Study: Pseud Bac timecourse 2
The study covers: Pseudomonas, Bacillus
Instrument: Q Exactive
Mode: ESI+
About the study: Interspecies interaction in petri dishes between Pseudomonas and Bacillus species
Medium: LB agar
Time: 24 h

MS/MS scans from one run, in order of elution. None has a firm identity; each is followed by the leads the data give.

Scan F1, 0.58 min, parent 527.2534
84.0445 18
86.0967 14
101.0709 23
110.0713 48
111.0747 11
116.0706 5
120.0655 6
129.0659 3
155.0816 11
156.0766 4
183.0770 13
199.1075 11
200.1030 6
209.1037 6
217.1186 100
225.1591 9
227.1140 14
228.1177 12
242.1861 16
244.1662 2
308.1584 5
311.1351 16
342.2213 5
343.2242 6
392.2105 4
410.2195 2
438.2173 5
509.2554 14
By mass alone: 155.0816 C7H11N2O2+, 120.0655 C4H10NO3+, 116.0706 C5H10NO2+, 110.0713 C5H8N3+, 101.0709 C4H9N2O+, 86.0967 C5H12N+, 84.0445 C4H6NO+. Often a marker: 110.0713 (histidine immonium), 84.0445 (glutamate or glutamine fragment); isomers are possible. No formula scored well. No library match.

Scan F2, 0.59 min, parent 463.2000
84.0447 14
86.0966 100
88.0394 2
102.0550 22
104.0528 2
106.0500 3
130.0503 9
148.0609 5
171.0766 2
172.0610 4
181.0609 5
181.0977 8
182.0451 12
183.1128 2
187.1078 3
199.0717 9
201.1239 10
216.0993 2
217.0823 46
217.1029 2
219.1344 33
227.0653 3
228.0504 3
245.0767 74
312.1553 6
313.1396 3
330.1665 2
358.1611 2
By mass alone: 130.0503 C5H8NO3+, 102.0550 C4H8NO2+, 86.0966 C5H12N+, 84.0447 C4H6NO+. Often a marker: 86.0966 (leucine or isoleucine immonium); isomers are possible. No formula scored well. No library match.

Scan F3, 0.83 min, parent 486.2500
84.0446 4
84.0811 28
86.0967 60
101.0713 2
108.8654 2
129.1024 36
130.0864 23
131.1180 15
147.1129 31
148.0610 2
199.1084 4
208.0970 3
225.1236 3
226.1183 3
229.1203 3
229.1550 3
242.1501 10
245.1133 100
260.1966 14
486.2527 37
By mass alone: 147.1129 C6H15N2O2+, 131.1180 C6H15N2O+, 130.0864 C6H12NO2+, 129.1024 C6H13N2O+, 86.0967 C5H12N+, 84.0811 C5H10N+. Often a marker: 86.0967 (leucine or isoleucine immonium), 84.0811 (lysine or pipecolate immonium); isomers are possible. No formula scored well. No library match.

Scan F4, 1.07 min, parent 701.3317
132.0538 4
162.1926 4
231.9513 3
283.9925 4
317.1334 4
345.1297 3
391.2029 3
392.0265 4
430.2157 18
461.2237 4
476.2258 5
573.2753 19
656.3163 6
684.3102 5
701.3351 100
Tentative composition C29H46N10NaO9+. (p = 0.61).
Ranked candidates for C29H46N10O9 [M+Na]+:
- CC(C)CC(NC(=O)CNC(=O)C(CCC(N)=O)NC(=O)C(N)Cc1cnc[nH]1)C(=O)N1CCCC1C(=O)NC(CCC(N)=O)C(=O)O, p=0.10
- none of these, p=0.90
Fragment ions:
- 132.0538 C5H7N3Na+
- 684.3102 C29H43N9NaO9+ loss of NH3
- 701.3351 C29H46N10NaO9+ (precursor)

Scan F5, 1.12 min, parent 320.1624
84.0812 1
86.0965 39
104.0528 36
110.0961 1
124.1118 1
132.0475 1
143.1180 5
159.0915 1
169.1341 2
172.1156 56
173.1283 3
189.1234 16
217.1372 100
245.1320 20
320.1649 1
Ion C13H26N3O4S+, likely [M+H]+ of C13H25N3O4S; structure open. (p = 0.76).
Ranked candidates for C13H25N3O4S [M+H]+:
- Met-Leu-Gly, CSCCC(N)C(=O)NC(CC(C)C)C(=O)NCC(=O)O, p=0.18
- Met-Ile-Gly, CCC(C)C(NC(=O)C(N)CCSC)C(=O)NCC(=O)O, p=0.08
- Leu-Met-Gly, CSCCC(NC(=O)C(N)CC(C)C)C(=O)NCC(=O)O, p=0.04
- none of these, p=0.70
Fragment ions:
- 86.0965 C5H12N+
- 104.0528 C4H10NS+
- 143.1180 C7H15N2O+
- 172.1156 C9H18NS+
- 189.1234 C8H17N2O3+
- 217.1372 C10H21N2OS+
- 245.1320 C11H21N2O2S+ loss of C2H5NO2
- 320.1649 C13H26N3O4S+ (precursor)

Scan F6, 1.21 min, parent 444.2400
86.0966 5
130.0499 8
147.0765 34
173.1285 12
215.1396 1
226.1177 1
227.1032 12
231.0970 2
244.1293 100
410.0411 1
By mass alone: 147.0765 C5H11N2O3+, 130.0499 C5H8NO3+. No formula scored well. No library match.

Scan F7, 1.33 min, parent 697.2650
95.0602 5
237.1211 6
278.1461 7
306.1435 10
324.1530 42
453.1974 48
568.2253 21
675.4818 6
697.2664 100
Ion C27H42N6NaO14+, likely [M+Na]+ of C27H42N6O14; structure open. This scan alone may not settle the call. (p = 0.83).
Fragment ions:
- 95.0602 C5H7N2+
- 237.1211 C10H18N2NaO3+
- 278.1461 C9H20N5O5+
- 306.1435 C13H21N3NaO4+
- 697.2664 C27H42N6NaO14+ (precursor)

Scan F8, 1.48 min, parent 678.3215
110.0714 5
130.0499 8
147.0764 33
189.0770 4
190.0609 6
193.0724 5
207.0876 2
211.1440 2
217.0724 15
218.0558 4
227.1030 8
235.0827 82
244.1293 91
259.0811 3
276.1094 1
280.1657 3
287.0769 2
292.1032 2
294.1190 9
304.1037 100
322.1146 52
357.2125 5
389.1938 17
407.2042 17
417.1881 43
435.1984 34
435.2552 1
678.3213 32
Tentative composition C29H44N9O10+. Class: Polypeptides. (p = 0.85).
Fragment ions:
- 110.0714 C5H8N3+
- 130.0499 C5H8NO3+
- 147.0764 C5H11N2O3+
- 190.0609 C9H8N3O2+
- 193.0724 C8H9N4O2+
- 217.0724 C10H9N4O2+
- 227.1030 C10H15N2O4+
- 235.0827 C10H11N4O3+
- 244.1293 C10H18N3O4+
- 678.3213 C29H44N9O10+ (precursor)

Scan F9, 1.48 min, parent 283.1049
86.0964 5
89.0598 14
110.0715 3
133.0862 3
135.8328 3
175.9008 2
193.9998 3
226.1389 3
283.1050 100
Ion C14H16N2NaO3+, likely [M+Na]+ of C14H16N2O3; structure open. This scan alone may not settle the call. (p = 0.76).
Ranked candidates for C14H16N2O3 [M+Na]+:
- cyclo(tyrosyl-prolyl), O=C1NC(Cc2ccc(O)cc2)C(=O)N2CCCC12, p=0.25
- cyclo(Phe-4-Hyp), O=C1C(Cc2ccccc2)N=C(O)C2CC(O)CN12, p=0.08
- none of these, p=0.67
Fragment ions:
- 86.0964 C5H12N+
- 283.1050 C14H16N2NaO3+ (precursor)

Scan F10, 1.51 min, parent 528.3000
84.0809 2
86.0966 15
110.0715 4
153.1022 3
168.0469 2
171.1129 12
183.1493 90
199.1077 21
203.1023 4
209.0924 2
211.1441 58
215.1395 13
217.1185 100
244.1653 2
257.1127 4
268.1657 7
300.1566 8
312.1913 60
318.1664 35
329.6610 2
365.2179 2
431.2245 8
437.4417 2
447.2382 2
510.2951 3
By mass alone: 171.1129 C8H15N2O2+, 86.0966 C5H12N+. Often a marker: 86.0966 (leucine or isoleucine immonium); isomers are possible. No formula scored well. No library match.

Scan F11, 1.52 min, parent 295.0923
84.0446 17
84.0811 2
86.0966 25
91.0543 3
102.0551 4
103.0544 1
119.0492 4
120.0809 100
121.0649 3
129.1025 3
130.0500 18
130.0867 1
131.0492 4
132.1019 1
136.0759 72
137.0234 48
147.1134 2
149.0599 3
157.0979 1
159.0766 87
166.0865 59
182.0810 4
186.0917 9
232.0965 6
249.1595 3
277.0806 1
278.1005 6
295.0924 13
Ion C13H15N2O6+, likely [M+H]+ of C13H14N2O6; structure open. (p = 0.75).
Fragment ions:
- 84.0446 C4H6NO+
- 119.0492 C8H7O+
- 120.0809 C8H10N+
- 130.0500 C5H8NO3+
- 136.0759 C8H10NO+
- 137.0234 C7H5O3+
- 159.0766 C6H11N2O3+
- 166.0865 C9H12NO2+
- 186.0917 C12H12NO+
- 295.0924 C13H15N2O6+ (precursor)

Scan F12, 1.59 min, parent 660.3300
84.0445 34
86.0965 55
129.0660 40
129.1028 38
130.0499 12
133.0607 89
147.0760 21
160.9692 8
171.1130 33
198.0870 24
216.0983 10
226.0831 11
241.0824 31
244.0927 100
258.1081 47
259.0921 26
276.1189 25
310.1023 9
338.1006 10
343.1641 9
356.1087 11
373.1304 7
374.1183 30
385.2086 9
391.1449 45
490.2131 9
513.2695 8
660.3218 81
By mass alone: 171.1130 C8H15N2O2+, 147.0760 C5H11N2O3+, 130.0499 C5H8NO3+, 129.1028 C6H13N2O+, 129.0660 C5H9N2O2+, 86.0965 C5H12N+, 84.0445 C4H6NO+. Often a marker: 86.0965 (leucine or isoleucine immonium), 84.0445 (glutamate or glutamine fragment); isomers are possible. No formula scored well. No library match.

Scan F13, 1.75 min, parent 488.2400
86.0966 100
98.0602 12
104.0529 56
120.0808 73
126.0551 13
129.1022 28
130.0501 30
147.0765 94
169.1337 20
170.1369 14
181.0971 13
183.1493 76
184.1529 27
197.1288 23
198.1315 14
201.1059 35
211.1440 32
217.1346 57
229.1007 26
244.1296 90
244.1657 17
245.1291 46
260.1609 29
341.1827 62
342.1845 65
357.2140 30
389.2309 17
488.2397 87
By mass alone: 169.1337 C9H17N2O+, 147.0765 C5H11N2O3+, 130.0501 C5H8NO3+, 129.1022 C6H13N2O+, 126.0551 C6H8NO2+, 120.0808 C8H10N+, 98.0602 C5H8NO+, 86.0966 C5H12N+. Often a marker: 120.0808 (phenylalanine immonium), 86.0966 (leucine or isoleucine immonium); isomers are possible. Candidate ion formulas, none certain: C25H34N3O7+ 0.24. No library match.

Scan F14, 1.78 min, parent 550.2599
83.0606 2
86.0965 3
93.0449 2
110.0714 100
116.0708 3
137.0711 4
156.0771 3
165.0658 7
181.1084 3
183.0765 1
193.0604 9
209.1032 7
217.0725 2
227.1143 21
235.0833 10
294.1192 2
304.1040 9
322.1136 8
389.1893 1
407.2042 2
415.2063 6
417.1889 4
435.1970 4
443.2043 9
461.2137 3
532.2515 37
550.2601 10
Tentative composition C24H36N7O8+. This scan alone may not settle the call. (p = 0.70).
Fragment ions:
- 110.0714 C5H8N3+
- 137.0711 C7H9N2O+
- 165.0658 C8H9N2O2+
- 193.0604 C9H9N2O3+
- 209.1032 C9H13N4O2+
- 227.1143 C9H15N4O3+
- 235.0833 C10H11N4O3+
- 322.1136 C13H16N5O5+
- 435.1970 C19H27N6O6+
- 443.2043 C21H27N6O5+
- 532.2515 C24H34N7O7+ loss of H2O
- 550.2601 C24H36N7O8+ (precursor)

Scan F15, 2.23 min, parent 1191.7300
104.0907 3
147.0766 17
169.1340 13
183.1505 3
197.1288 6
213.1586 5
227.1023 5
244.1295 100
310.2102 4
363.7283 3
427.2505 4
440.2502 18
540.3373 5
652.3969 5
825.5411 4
By mass alone: 169.1340 C9H17N2O+, 147.0766 C5H11N2O3+. No formula scored well. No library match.

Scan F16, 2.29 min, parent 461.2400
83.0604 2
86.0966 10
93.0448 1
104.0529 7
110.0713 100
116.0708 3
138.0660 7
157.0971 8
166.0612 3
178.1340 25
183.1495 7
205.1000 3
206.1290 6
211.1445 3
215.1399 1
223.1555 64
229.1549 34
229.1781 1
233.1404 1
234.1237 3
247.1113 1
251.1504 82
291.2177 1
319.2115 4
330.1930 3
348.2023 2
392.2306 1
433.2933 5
By mass alone: 157.0971 C7H13N2O2+, 138.0660 C6H8N3O+, 110.0713 C5H8N3+, 86.0966 C5H12N+. Often a marker: 110.0713 (histidine immonium); isomers are possible. Candidate ion formulas, none certain: C23H33N4O6+ 0.30. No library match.

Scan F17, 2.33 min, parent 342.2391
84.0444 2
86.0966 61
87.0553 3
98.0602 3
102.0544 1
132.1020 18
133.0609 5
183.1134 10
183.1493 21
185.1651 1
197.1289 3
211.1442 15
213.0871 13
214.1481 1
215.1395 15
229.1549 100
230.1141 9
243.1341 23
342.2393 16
Likely diprotin A, CCC(C)C(N)C(=O)N1CCCC1C(=O)NC(C(=O)O)C(C)CC or a close isomer (C17H31N3O4, [M+H]+). (p = 0.89).
Fragment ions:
- 86.0966 C5H12N+
- 132.1020 C6H14NO2+
- 133.0609 C4H9N2O3+
- 183.1134 C9H15N2O2+
- 183.1493 C10H19N2O+
- 211.1442 C11H19N2O2+
- 213.0871 C9H13N2O4+
- 215.1395 C10H19N2O3+
- 229.1549 C11H21N2O3+
- 230.1141 C9H16N3O4+
- 243.1341 C11H19N2O4+ loss of C6H13N
- 342.2393 C17H32N3O4+ (precursor)

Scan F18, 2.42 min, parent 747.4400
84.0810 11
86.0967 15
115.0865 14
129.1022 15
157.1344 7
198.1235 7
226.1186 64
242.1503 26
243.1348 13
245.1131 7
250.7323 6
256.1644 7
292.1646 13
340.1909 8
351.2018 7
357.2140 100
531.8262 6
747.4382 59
Tentatively CC(C)CC(NC(=O)C(CCC(N)=O)NC(=O)C1CCCN1C(=O)C(NC(=O)C(CCCCN)NC(=O)C(N)Cc1ccc(O)cc1)C(C)C)C(=O)O or a related isomer (C36H58N8O9, [M+H]+). (p = 0.52).
Ranked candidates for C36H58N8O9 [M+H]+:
- CC(C)CC(NC(=O)C(CCC(N)=O)NC(=O)C1CCCN1C(=O)C(NC(=O)C(CCCCN)NC(=O)C(N)Cc1ccc(O)cc1)C(C)C)C(=O)O, p=0.21
- none of these, p=0.79
Fragment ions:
- 84.0810 C5H10N+
- 86.0967 C5H12N+
- 115.0865 C5H11N2O+
- 129.1022 C6H13N2O+
- 157.1344 C8H17N2O+
- 198.1235 C9H16N3O2+
- 226.1186 C10H16N3O3+
- 242.1503 C11H20N3O3+
- 245.1131 C10H17N2O5+
- 340.1909 C21H26NO3+
- 747.4382 C36H59N8O9+ (precursor)

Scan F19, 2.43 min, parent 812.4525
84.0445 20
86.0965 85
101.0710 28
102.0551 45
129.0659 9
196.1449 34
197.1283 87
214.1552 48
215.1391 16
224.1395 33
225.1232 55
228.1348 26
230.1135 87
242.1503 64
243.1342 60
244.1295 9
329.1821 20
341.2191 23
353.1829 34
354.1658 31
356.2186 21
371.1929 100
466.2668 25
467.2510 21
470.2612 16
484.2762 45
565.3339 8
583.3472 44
Ion C36H62N9O12+, likely [M+H]+ of C36H61N9O12; structure open. Class: Carboxylic acids and derivatives. (p = 0.81).
Fragment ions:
- 84.0445 C4H6NO+
- 86.0965 C5H12N+
- 101.0710 C4H9N2O+
- 102.0551 C4H8NO2+
- 129.0659 C5H9N2O2+
- 196.1449 C10H18N3O+
- 197.1283 C10H17N2O2+
- 214.1552 C10H20N3O2+
- 215.1391 C10H19N2O3+
- 224.1395 C11H18N3O2+
- 225.1232 C11H17N2O3+
- 228.1348 C10H18N3O3+
- 230.1135 C9H16N3O4+
- 242.1503 C11H20N3O3+
- 243.1342 C11H19N2O4+
- 244.1295 C10H18N3O4+
- 354.1658 C16H24N3O6+
